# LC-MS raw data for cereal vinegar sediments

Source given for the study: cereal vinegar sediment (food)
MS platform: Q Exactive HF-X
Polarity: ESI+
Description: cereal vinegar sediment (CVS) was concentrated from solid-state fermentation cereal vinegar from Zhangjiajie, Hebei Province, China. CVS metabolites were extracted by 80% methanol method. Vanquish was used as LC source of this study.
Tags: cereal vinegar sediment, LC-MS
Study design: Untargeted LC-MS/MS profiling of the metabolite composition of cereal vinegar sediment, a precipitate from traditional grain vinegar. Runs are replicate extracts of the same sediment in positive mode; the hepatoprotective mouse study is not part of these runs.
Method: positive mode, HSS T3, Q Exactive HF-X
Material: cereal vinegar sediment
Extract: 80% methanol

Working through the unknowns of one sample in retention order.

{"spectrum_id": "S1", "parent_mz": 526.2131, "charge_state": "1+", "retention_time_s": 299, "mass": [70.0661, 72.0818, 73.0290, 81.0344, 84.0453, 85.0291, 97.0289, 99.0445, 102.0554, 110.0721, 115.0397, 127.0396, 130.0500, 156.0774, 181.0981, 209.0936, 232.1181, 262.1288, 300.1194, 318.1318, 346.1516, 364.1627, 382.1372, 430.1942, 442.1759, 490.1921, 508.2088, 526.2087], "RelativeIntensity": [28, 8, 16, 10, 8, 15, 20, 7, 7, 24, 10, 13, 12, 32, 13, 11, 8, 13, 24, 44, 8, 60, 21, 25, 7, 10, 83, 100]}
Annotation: Precursor loses C6H10O5 to 364.1627. Fragments with one fitting formula: 156.0774 C6H10N3O2+, 130.0500 C5H8NO3+, 127.0396 C6H7O3+, 115.0397 C5H7O3+, 110.0721 C5H8N3+, 102.0554 C4H8NO2+, 99.0445 C5H7O2+, 97.0289 C5H5O2+, 85.0291 C4H5O2+, 84.0453 C4H6NO+, 73.0290 C3H5O2+. Commonly read as 110.0721 (histidine immonium), though other structures fit.

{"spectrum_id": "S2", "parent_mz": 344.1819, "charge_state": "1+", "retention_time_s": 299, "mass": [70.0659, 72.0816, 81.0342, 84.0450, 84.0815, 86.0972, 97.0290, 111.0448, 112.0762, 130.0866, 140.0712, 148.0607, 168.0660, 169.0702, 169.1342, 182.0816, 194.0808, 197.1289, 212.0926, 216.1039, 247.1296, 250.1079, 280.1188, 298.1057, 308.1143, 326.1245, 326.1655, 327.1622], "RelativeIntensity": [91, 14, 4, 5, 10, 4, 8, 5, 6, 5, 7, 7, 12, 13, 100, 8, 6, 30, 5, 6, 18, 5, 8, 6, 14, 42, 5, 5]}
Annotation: [M+H]+ of C15H25N3O6; a weak lead is Pro-Val-Glu, CC(C)C(NC(=O)C1CCCN1)C(=O)NC(CCC(=O)O)C(=O)O or something close to it.
Peak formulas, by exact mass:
- 70.0659 C4H8N+
- 72.0816 C4H10N+
- 81.0342 C5H5O+
- 84.0450 C4H6NO+
- 84.0815 C5H10N+
- 86.0972 C5H12N+
- 97.0290 C5H5O2+
- 111.0448 C6H7O2+
- 112.0762 C6H10NO+
- 130.0866 C6H12NO2+
- 140.0712 C7H10NO2+
- 148.0607 C5H10NO4+ (C10H16N2O2 lost)
- 168.0660 C8H10NO3+ (C7H16N2O3 lost)
- 169.1342 C9H17N2O+ (C6H9NO5 lost)
- 182.0816 C9H12NO3+ (C6H14N2O3 lost)
- 197.1289 C10H17N2O2+ (C5H9NO4 lost)
- 212.0926 C10H14NO4+ (C5H12N2O2 lost)
- 216.1039 C13H14NO2+ (C2H12N2O4 lost)
- 247.1296 C10H19N2O5+ (C5H7NO lost)
- 250.1079 C13H16NO4+ (C2H10N2O2 lost)
- 280.1188 C14H18NO5+ (CH8N2O lost)

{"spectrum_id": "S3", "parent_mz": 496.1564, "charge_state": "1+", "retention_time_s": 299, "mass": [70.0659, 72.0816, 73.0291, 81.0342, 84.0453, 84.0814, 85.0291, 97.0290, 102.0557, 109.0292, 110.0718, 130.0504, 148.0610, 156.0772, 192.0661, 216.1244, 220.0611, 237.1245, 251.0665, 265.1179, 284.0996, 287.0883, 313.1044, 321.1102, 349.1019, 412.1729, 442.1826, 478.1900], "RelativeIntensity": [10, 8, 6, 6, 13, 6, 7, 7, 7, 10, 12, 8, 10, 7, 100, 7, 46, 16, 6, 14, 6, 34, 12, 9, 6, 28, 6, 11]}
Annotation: Candidate ion formulas, none certain: C21H26N3O11+ (86% of fragment height). Fragments with one fitting formula: 156.0772 C6H10N3O2+, 148.0610 C5H10NO4+, 130.0504 C5H8NO3+, 110.0718 C5H8N3+, 109.0292 C6H5O2+, 102.0557 C4H8NO2+, 97.0290 C5H5O2+, 85.0291 C4H5O2+, 84.0814 C5H10N+, 81.0342 C5H5O+, 73.0291 C3H5O2+, 72.0816 C4H10N+, 70.0659 C4H8N+.

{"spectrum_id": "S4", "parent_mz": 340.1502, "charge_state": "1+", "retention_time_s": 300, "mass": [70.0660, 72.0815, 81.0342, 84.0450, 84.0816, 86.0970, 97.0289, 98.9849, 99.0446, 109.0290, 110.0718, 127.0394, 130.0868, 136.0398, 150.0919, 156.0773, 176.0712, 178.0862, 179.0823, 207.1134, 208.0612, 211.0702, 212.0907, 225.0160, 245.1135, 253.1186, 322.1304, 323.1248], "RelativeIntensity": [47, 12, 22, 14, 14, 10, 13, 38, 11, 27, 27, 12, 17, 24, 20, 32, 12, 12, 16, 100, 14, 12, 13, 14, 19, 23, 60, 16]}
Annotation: Precursor loses NH3 to 323.1248. Fragments with one fitting formula: 156.0773 C6H10N3O2+, 150.0919 C9H12NO+, 130.0868 C6H12NO2+, 127.0394 C6H7O3+, 110.0718 C5H8N3+, 109.0290 C6H5O2+, 99.0446 C5H7O2+, 97.0289 C5H5O2+, 86.0970 C5H12N+, 84.0816 C5H10N+, 84.0450 C4H6NO+, 81.0342 C5H5O+, 72.0815 C4H10N+, 70.0660 C4H8N+. Commonly read as 110.0718 (histidine immonium), 70.0660 (proline immonium), though other structures fit.

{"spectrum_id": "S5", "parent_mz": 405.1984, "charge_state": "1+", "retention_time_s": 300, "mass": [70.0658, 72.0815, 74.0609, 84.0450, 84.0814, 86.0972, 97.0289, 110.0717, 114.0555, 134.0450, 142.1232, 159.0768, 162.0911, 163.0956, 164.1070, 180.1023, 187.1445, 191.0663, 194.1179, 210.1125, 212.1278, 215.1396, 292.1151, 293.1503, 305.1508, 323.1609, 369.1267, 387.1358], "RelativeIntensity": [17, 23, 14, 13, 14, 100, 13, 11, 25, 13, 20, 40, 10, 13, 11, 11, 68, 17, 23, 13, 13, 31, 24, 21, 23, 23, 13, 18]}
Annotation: Candidate ion formulas, none certain: C16H29N4O8+ (83% of fragment height). Fragments with one fitting formula: 159.0768 C6H11N2O3+, 142.1232 C8H16NO+, 114.0555 C5H8NO2+, 110.0717 C5H8N3+, 97.0289 C5H5O2+, 86.0972 C5H12N+, 84.0814 C5H10N+, 84.0450 C4H6NO+, 74.0609 C3H8NO+, 72.0815 C4H10N+, 70.0658 C4H8N+. Commonly read as 86.0972 (leucine or isoleucine immonium), 70.0658 (proline immonium), though other structures fit.

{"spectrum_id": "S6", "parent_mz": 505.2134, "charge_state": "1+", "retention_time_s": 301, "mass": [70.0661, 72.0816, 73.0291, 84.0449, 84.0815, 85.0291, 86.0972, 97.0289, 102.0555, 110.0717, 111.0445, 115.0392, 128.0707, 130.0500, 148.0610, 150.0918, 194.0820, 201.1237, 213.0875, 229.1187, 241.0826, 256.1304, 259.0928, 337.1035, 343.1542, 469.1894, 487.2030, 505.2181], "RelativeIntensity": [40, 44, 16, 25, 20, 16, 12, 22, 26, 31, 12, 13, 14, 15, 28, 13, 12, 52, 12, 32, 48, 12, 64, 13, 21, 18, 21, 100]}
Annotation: Tentative composition C20H33N4O11+.
Peak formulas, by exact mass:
- 70.0661 C4H8N+
- 72.0816 C4H10N+
- 73.0291 C3H5O2+
- 84.0449 C4H6NO+
- 84.0815 C5H10N+
- 85.0291 C4H5O2+
- 86.0972 C5H12N+
- 97.0289 C5H5O2+
- 102.0555 C4H8NO2+
- 110.0717 C5H8N3+
- 111.0445 C6H7O2+
- 115.0392 C5H7O3+
- 128.0707 C6H10NO2+
- 130.0500 C5H8NO3+
- 148.0610 C5H10NO4+
- 150.0918 C9H12NO+
- 194.0820 C10H12NO3+
- 201.1237 C9H17N2O3+
- 213.0875 C9H13N2O4+
- 229.1187 C10H17N2O4+
- 241.0826 C10H13N2O5+
- 256.1304 C11H18N3O4+
- 259.0928 C10H15N2O6+
- 343.1542 C18H21N3O4+•
- 505.2181 precursor

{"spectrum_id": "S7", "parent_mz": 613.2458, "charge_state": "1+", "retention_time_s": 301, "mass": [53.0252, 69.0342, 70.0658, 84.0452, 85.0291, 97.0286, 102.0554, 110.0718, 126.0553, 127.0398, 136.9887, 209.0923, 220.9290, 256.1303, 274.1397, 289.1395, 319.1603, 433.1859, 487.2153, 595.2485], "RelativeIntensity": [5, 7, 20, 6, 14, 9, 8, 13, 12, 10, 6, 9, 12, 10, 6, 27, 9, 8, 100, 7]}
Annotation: Fragments with one fitting formula: 127.0398 C6H7O3+, 126.0553 C6H8NO2+, 110.0718 C5H8N3+, 102.0554 C4H8NO2+, 97.0286 C5H5O2+, 85.0291 C4H5O2+, 84.0452 C4H6NO+, 70.0658 C4H8N+, 69.0342 C4H5O+. Commonly read as 70.0658 (proline immonium), though other structures fit.

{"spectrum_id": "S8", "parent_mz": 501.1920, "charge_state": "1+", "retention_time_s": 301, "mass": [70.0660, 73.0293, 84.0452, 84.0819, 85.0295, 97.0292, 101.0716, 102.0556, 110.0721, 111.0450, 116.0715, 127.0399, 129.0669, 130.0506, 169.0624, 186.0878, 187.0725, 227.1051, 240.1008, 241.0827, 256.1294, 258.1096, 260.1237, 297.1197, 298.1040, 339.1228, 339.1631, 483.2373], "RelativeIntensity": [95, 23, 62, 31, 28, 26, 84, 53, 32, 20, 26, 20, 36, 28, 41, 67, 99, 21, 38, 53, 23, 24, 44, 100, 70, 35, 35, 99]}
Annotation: Fragments with one fitting formula: 130.0506 C5H8NO3+, 129.0669 C5H9N2O2+, 127.0399 C6H7O3+, 116.0715 C5H10NO2+, 111.0450 C6H7O2+, 110.0721 C5H8N3+, 102.0556 C4H8NO2+, 101.0716 C4H9N2O+, 97.0292 C5H5O2+, 84.0452 C4H6NO+, 73.0293 C3H5O2+, 70.0660 C4H8N+. Commonly read as 110.0721 (histidine immonium), 84.0452 (glutamate or glutamine fragment), 70.0660 (proline immonium), though other structures fit.

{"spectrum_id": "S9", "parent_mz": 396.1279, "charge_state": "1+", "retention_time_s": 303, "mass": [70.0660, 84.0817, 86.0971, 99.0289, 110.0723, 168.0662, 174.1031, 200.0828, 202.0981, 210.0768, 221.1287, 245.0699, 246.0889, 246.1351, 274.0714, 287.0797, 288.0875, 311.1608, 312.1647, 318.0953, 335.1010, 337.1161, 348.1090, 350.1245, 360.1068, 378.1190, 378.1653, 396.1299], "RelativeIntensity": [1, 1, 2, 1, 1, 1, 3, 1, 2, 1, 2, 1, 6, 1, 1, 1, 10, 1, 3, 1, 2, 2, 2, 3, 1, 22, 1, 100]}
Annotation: Candidate ion formulas, none certain: C12H23N5O8P+ (85% of fragment height); C17H19N5NaO5+ (85% of fragment height); C14H23KN5O6+ (88% of fragment height). Precursor loses H2O to 378.1190, CH2O2 to 350.1245. Fragments with one fitting formula: 174.1031 C10H12N3+, 86.0971 C5H12N+, 70.0660 C4H8N+.

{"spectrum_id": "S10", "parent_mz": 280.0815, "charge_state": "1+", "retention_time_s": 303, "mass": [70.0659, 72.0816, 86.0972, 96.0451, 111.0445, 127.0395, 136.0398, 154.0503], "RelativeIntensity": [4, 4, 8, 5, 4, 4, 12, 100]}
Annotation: Tentative composition C13H14NO6+.
Peak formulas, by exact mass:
- 70.0659 C4H8N+
- 96.0451 C5H6NO+ (C8H8O5 lost)
- 111.0445 C6H7O2+ (C7H7NO4 lost)
- 127.0395 C6H7O3+ (C7H7NO3 lost)
- 136.0398 C7H6NO2+ (C6H8O4 lost)
- 154.0503 C7H8NO3+ (C6H6O3 lost)

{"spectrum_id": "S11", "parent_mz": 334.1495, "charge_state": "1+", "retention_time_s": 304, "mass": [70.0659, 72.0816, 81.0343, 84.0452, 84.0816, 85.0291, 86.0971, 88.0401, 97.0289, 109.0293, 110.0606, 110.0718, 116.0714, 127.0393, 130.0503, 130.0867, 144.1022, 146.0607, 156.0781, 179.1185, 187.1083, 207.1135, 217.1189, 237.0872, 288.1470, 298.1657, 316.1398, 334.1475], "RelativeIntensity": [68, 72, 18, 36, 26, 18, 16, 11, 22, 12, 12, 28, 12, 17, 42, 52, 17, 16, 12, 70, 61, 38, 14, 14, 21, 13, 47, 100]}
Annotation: Precursor loses H2O to 316.1398. Fragments with one fitting formula: 144.1022 C7H14NO2+, 130.0867 C6H12NO2+, 130.0503 C5H8NO3+, 127.0393 C6H7O3+, 116.0714 C5H10NO2+, 110.0718 C5H8N3+, 110.0606 C6H8NO+, 109.0293 C6H5O2+, 97.0289 C5H5O2+, 88.0401 C3H6NO2+, 86.0971 C5H12N+, 85.0291 C4H5O2+, 84.0816 C5H10N+, 84.0452 C4H6NO+, 81.0343 C5H5O+, 72.0816 C4H10N+, 70.0659 C4H8N+. Commonly read as 110.0718 (histidine immonium), 86.0971 (leucine or isoleucine immonium), 84.0816 (lysine or pipecolate immonium), though other structures fit.

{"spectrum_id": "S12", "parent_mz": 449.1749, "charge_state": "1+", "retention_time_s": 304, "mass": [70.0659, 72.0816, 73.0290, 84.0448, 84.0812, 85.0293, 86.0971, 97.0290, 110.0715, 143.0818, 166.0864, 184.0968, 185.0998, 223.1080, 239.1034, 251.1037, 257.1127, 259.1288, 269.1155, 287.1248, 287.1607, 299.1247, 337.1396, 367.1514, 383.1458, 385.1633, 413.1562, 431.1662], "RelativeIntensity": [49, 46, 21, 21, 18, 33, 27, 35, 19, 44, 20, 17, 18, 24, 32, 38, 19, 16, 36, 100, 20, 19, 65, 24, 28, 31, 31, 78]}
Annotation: Precursor loses H2O to 431.1662, 2 H2O to 413.1562, C6H10O5 to 287.1248. Fragments with one fitting formula: 143.0818 C6H11N2O2+, 110.0715 C5H8N3+, 97.0290 C5H5O2+, 86.0971 C5H12N+, 85.0293 C4H5O2+, 84.0812 C5H10N+, 84.0448 C4H6NO+, 73.0290 C3H5O2+, 72.0816 C4H10N+, 70.0659 C4H8N+. Commonly read as 110.0715 (histidine immonium), 86.0971 (leucine or isoleucine immonium), 84.0812 (lysine or pipecolate immonium), though other structures fit.

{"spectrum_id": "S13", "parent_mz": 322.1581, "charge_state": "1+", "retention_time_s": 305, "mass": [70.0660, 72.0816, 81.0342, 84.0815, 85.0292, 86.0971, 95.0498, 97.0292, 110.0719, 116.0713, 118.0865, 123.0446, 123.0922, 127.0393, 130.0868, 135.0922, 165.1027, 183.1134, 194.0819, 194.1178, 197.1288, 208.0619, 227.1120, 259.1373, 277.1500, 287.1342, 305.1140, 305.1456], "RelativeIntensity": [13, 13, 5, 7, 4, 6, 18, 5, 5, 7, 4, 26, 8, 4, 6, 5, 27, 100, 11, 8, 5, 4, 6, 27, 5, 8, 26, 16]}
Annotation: Candidate ion formulas, none certain: C16H24N3O2S+ (69% of fragment height). Fragments with one fitting formula: 165.1027 C9H13N2O+, 130.0868 C6H12NO2+, 123.0922 C7H11N2+, 123.0446 C7H7O2+, 116.0713 C5H10NO2+, 110.0719 C5H8N3+, 95.0498 C6H7O+, 86.0971 C5H12N+, 84.0815 C5H10N+, 81.0342 C5H5O+, 72.0816 C4H10N+, 70.0660 C4H8N+.

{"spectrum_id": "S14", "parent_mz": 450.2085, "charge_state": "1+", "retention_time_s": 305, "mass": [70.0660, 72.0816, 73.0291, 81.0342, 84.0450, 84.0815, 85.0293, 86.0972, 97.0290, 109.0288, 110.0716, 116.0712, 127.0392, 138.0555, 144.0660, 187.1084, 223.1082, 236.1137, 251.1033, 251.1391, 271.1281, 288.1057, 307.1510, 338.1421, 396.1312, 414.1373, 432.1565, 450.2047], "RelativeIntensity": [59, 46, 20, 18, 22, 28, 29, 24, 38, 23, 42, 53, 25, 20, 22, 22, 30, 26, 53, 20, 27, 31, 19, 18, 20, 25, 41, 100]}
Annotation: Candidate ion formulas, none certain: C18H32N3O10+ (84% of fragment height). Fragments with one fitting formula: 144.0660 C6H10NO3+, 138.0555 C7H8NO2+, 127.0392 C6H7O3+, 116.0712 C5H10NO2+, 110.0716 C5H8N3+, 109.0288 C6H5O2+, 97.0290 C5H5O2+, 86.0972 C5H12N+, 85.0293 C4H5O2+, 84.0815 C5H10N+, 84.0450 C4H6NO+, 81.0342 C5H5O+, 73.0291 C3H5O2+, 72.0816 C4H10N+, 70.0660 C4H8N+. Commonly read as 110.0716 (histidine immonium), 86.0972 (leucine or isoleucine immonium), 84.0815 (lysine or pipecolate immonium), though other structures fit.

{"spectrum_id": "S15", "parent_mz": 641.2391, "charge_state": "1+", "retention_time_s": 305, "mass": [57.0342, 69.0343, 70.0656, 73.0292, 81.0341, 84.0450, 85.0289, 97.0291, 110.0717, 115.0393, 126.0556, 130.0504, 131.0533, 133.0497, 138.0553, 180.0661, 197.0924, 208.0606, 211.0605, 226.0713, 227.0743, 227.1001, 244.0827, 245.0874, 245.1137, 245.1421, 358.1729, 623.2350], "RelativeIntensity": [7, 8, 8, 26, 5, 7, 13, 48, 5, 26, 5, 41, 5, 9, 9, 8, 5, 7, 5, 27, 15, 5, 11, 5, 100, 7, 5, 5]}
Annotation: Candidate ion formulas, none certain: C38H33N4O6+ (97% of fragment height). Fragments with one fitting formula: 138.0553 C7H8NO2+, 130.0504 C5H8NO3+, 115.0393 C5H7O3+, 97.0291 C5H5O2+, 85.0289 C4H5O2+, 84.0450 C4H6NO+, 73.0292 C3H5O2+, 70.0656 C4H8N+, 69.0343 C4H5O+, 57.0342 C3H5O+.
